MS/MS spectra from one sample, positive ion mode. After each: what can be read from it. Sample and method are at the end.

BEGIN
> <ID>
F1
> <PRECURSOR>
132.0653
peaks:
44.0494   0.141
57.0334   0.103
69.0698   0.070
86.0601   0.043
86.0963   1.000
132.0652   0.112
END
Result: Ion formula C5H10NO3+; adduct and structure open. Some main peaks are unassigned, so the spectrum may be mixed. The spectrum may be mixed. It comes off at 18.9 min. Collision energy 50.

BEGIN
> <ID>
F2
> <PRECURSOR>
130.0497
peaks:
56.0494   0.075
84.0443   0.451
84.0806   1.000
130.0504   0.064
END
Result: Ion formula C5H8NO3+; adduct and structure open. Some main peaks are unassigned, so the spectrum may be mixed. The spectrum may be mixed. It comes off at 18.8 min. Collision energy 50.

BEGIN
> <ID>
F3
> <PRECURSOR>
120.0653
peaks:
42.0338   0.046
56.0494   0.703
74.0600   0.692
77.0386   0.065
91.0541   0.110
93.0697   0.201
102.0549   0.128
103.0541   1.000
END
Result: Ion formula C4H10NO3+; adduct and structure open. Class: Carboxylic acids and derivatives. It comes off at 18.8 min. Collision energy 50.
Peak formulas, by exact mass: m/z 42.0338 C2H4N+ (C2H6O3 lost); m/z 56.0494 C3H6N+ (CH2O2 + H2O lost); m/z 74.0600 C3H8NO+ (CH2O2 lost); m/z 102.0549 C4H8NO2+ (H2O lost)

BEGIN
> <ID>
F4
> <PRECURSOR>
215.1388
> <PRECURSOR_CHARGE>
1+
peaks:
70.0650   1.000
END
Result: Likely H-Pro-Val-OH, CC(C)C(NC(=O)C1CCCN1)C(=O)O or a close isomer (C10H18N2O3, [M+H]+). Class: Carboxylic acids and derivatives. It comes off at 18.8 min. Collision energy 50.
Candidates for C10H18N2O3 [M+H]+, with the chance of each: 0.78 H-Pro-Val-OH, CC(C)C(NC(=O)C1CCCN1)C(=O)O; 0.22 none of these
Peak formulas, by exact mass: m/z 70.0650 C4H8N+

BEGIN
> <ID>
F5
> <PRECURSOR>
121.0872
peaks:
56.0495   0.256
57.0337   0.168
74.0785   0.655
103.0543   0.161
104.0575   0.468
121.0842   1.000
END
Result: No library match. No confident formula. Small ions: 56.0495 C3H6N+. The spectrum may be mixed. It comes off at 18.9 min. Collision energy 50.

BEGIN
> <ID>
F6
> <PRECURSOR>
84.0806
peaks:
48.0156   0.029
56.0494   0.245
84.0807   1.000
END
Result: Ion formula C5H10N+; adduct and structure open. This scan alone may not settle the call. It comes off at 18.8 min. Collision energy 50.
Candidates for C5H9N [M+H]+, with the chance of each: 0.13 Pentanenitrile, CCCCC#N; 0.04 2-Methylbutyronitrile, CCC(C)C#N; 0.83 none of these
Peak formulas, by exact mass: m/z 56.0494 C3H6N+ (C2H4 lost); m/z 84.0807 precursor

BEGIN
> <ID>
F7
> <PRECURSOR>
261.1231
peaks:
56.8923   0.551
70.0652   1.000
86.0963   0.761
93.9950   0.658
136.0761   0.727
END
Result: [M+H]+ of C14H16N2O3; a weak lead is cyclo(tyrosyl-prolyl), O=C1NC(Cc2ccc(O)cc2)C(=O)N2CCCC12 or something close to it. It comes off at 18.9 min. Collision energy 50.
Candidates for C14H16N2O3 [M+H]+, with the chance of each: 0.37 cyclo(tyrosyl-prolyl), O=C1NC(Cc2ccc(O)cc2)C(=O)N2CCCC12; 0.63 none of these
Peak formulas, by exact mass: m/z 70.0652 C4H8N+; m/z 86.0963 C5H12N+; m/z 136.0761 C8H10NO+

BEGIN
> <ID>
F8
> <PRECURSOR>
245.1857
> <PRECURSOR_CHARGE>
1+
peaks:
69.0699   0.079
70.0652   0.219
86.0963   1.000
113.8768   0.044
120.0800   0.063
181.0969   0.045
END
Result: [M+H]+ of C12H24N2O3; a weak lead is H-Leu-Ile-OH, CCC(C)C(NC(=O)C(N)CC(C)C)C(=O)O or something close to it. Class: Carboxylic acids and derivatives. It comes off at 18.9 min. Collision energy 50.
Peak formulas, by exact mass: m/z 69.0699 C5H9+; m/z 70.0652 C4H8N+; m/z 86.0963 C5H12N+; m/z 120.0800 C8H10N+

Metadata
Instrument: Thermo Orbitrap Exploris 240
This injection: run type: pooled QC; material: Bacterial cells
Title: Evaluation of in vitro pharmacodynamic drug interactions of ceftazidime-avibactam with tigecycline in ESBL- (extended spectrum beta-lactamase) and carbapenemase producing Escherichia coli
